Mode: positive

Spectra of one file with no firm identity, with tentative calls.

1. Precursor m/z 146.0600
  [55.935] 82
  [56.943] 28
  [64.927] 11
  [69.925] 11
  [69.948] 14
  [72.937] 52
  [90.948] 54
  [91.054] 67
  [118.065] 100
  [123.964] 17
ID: Precursor loses CO to 118.065. Ion formula C9H8NO+; adduct and structure open. Much of the strong signal is not assigned to this ion.

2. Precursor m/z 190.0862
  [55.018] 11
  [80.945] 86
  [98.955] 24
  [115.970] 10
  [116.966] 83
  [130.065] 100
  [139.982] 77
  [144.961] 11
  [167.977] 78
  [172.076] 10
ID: Likely inorganic or metal-containing ion. (p = 0.80)

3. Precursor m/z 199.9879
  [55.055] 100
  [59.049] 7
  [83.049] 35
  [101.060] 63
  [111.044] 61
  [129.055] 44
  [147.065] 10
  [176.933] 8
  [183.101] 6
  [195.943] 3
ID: No annotation.

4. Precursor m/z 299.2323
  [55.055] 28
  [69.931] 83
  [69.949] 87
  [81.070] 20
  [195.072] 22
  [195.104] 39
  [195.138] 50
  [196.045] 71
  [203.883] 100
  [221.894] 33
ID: Fragments with one fitting formula: 81.070 C6H9+, 55.055 C4H7+.

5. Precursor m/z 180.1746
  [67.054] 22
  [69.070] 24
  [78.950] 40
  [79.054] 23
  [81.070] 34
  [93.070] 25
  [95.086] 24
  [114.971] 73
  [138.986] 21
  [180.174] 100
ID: Peaks explained: 95.086 C7H11+, 93.070 C7H9+, 81.070 C6H9+, 79.054 C6H7+, 69.070 C5H9+, 67.054 C5H7+. Ion formula C12H22N+; adduct and structure open. (p = 0.99)

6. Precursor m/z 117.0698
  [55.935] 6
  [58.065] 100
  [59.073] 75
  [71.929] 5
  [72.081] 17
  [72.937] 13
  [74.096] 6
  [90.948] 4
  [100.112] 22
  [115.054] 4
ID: Ion formula probably C9H9+. This spectrum alone may not be enough to confirm it. Much of the strong signal is not assigned to this ion.

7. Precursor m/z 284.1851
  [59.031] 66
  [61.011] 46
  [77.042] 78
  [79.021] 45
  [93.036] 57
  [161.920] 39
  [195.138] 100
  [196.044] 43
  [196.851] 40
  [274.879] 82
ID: Ion formula probably C15H26NO4+. Much of the strong signal is not assigned to this ion.

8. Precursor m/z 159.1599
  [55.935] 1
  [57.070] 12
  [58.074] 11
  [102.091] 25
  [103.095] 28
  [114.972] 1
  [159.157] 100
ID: Fragments with one fitting formula: 102.091 C5H12NO+.

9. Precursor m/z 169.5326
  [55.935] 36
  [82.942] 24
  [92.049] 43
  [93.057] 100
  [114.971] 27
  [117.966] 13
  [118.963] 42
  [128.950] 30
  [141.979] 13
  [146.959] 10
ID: Likely inorganic or metal-containing ion. (p = 0.65)

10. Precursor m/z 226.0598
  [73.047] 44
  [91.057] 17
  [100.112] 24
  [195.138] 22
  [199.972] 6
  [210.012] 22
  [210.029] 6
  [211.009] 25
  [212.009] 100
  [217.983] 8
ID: No annotation.

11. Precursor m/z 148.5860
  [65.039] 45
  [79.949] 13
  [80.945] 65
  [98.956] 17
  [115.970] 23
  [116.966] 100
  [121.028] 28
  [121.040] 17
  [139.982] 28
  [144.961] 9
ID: Likely inorganic or metal-containing ion. (p = 0.65)

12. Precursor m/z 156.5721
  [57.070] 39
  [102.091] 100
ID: Unknown.

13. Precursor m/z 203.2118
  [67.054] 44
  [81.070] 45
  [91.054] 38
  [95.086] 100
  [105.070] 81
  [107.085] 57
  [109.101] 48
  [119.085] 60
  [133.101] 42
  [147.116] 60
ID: No annotation.

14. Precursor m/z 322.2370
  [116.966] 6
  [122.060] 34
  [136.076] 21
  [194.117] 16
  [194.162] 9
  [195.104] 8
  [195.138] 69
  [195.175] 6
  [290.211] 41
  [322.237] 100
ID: Precursor loses CH4O to 290.211. Main product ions: 290.211 C18H28NO2+, 195.138 C12H19O2+, 122.060 C7H8NO+. Likely formula C19H31NO3 ([M+H]+, ion C19H32NO3+). (p = 0.84).
Possible structures for C19H31NO3 [M+H]+ (probability): 14% methyl 12-(5-hydroxy-6-methyl-2-pyridinyl)dodecanoate, COC(=O)CCCCCCCCCCCc1ccc(O)c(C)n1; 10% methyl 12-(4-hydroxyanilino)dodecanoate, COC(=O)CCCCCCCCCCCNc1ccc(O)cc1; 7% Cc1nc(CCCCCCC(=O)CCCCCCO)ccc1O (in silico); 69% none of these

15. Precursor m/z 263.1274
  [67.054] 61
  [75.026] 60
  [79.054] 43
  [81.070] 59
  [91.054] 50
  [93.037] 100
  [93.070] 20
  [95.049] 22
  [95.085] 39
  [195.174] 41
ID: Ion formula C15H19O4+; adduct and structure open. (p = 1.00)

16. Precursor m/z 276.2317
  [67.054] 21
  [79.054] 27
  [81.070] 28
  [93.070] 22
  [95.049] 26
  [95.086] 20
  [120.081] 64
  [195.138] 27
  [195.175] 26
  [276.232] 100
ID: Ion formula probably C18H30NO+. (p = 0.63).
Possible structures for C18H29NO [M+H]+ (probability): 7% Corydendramine A, CCC=CCCC=CC=CC=CC1CCC(O)C(C)N1; 93% none of these

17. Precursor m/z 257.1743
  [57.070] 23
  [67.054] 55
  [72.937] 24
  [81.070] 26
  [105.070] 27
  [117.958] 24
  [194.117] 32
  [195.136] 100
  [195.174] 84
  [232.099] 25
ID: Fragments with one fitting formula: 81.070 C6H9+, 67.054 C5H7+, 57.070 C4H9+.

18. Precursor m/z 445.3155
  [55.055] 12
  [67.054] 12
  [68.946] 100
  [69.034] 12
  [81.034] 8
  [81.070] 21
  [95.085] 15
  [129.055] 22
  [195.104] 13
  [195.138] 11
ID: Fragments with one fitting formula: 129.055 C6H9O3+, 95.085 C7H11+, 81.070 C6H9+, 67.054 C5H7+, 55.055 C4H7+.

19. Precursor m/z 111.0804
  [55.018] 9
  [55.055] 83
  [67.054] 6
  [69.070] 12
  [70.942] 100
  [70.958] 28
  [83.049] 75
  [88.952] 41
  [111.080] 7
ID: Precursor loses C2H4 to 83.049, C2H2O to 69.070. Fragment formulas: 83.049 C5H7O+, 55.055 C4H7+. Ion formula C7H11O+; adduct and structure open.

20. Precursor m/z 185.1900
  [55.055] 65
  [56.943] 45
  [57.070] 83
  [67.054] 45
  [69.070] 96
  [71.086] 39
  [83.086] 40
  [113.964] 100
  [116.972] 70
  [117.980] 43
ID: Main product ions: 83.086 C6H11+, 71.086 C5H11+, 69.070 C5H9+, 67.054 C5H7+, 57.070 C4H9+, 55.055 C4H7+. Ion formula C12H25O+; adduct and structure open. (p = 0.95)

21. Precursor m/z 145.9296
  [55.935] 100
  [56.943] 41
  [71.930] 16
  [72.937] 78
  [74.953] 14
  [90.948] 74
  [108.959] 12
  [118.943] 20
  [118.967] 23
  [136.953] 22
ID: Likely inorganic or metal-containing ion. (p = 0.65)

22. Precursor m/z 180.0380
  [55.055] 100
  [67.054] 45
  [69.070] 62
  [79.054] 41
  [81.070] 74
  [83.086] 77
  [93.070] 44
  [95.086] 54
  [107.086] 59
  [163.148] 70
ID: No confident match or formula.

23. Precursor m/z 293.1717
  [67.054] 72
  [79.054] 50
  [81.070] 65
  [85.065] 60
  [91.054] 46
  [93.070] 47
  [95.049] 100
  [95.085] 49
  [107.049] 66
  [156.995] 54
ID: Ion formula probably C15H26NaO4+. This spectrum alone may not be enough to confirm it. (p = 0.56)

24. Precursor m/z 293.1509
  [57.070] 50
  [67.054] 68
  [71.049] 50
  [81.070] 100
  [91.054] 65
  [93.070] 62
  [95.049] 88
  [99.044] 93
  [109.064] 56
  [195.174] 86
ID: Precursor loses H3PO4 to 195.174. Fragments with one fitting formula: 99.044 C5H7O2+, 95.049 C6H7O+, 91.054 C7H7+, 81.070 C6H9+, 67.054 C5H7+. Candidate ion formulas, none certain: C13H26O5P+ (96% of fragment height). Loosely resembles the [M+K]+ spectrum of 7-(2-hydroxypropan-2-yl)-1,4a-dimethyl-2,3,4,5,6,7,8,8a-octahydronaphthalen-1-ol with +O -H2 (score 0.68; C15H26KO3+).

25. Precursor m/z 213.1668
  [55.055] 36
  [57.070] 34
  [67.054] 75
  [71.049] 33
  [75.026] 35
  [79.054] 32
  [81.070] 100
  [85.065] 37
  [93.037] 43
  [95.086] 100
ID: Fragments with one fitting formula: 95.086 C7H11+, 81.070 C6H9+, 67.054 C5H7+, 57.070 C4H9+, 55.055 C4H7+. Candidate ion formulas, none certain: C13H25S+ (74% of fragment height).

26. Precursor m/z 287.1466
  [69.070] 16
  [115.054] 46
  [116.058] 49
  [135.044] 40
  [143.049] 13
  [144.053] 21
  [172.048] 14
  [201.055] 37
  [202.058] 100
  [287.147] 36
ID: Fragments with one fitting formula: 115.054 C9H7+, 69.070 C5H9+.

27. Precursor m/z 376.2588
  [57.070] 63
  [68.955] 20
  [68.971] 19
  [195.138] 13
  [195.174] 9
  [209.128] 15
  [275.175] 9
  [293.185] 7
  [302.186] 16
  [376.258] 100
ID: Likely CC(C)(C)C(=O)Nc1cc(NC(=O)C(C)(C)C)cc(NC(=O)C(C)(C)C)c1 (C21H33N3O3, [M+H]+). Likely class: Benzene and substituted derivatives. (p = 0.71).
Possible structures for C21H33N3O3 [M+H]+ (probability): 71% CC(C)(C)C(=O)Nc1cc(NC(=O)C(C)(C)C)cc(NC(=O)C(C)(C)C)c1; 29% none of these

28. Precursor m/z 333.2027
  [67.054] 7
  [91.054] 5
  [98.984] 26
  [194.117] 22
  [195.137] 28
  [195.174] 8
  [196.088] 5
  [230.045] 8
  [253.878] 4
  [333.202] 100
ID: Fragments with one fitting formula: 91.054 C7H7+, 67.054 C5H7+.

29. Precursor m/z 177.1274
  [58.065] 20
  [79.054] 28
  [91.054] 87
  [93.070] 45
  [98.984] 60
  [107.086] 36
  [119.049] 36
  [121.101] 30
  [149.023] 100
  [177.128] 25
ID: Assigned ions: 93.070 C7H9+, 91.054 C7H7+. Ion formula C12H17O+; adduct and structure open. (p = 1.00)

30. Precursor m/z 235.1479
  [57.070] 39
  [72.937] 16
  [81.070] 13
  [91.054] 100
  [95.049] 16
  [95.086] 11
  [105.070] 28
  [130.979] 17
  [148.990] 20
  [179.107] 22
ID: Peaks explained: 105.070 C8H9+, 91.054 C7H7+, 81.070 C6H9+, 57.070 C4H9+. Ion formula probably C18H19+. (p = 0.80)

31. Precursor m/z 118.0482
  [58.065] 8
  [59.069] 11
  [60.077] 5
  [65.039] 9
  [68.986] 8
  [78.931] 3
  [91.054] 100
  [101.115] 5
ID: Fragments with one fitting formula: 58.065 C3H8N+.

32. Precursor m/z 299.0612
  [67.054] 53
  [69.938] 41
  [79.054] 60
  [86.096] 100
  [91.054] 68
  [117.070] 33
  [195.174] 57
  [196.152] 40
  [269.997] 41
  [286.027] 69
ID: Fragments with one fitting formula: 91.054 C7H7+, 86.096 C5H12N+, 79.054 C6H7+, 67.054 C5H7+.

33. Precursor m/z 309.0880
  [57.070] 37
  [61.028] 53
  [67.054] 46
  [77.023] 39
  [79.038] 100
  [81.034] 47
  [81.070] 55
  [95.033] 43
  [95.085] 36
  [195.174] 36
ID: Fragments with one fitting formula: 81.070 C6H9+, 81.034 C5H5O+, 79.038 C2H7O3+, 67.054 C5H7+, 61.028 C2H5O2+. Candidate ion formulas, none certain: C16H18ClO4+ (91% of fragment height).

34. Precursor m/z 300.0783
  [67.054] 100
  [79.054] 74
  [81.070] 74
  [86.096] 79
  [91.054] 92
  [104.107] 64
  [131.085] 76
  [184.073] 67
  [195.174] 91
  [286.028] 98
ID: Fragments with one fitting formula: 131.085 C10H11+, 91.054 C7H7+, 86.096 C5H12N+, 81.070 C6H9+, 67.054 C5H7+.
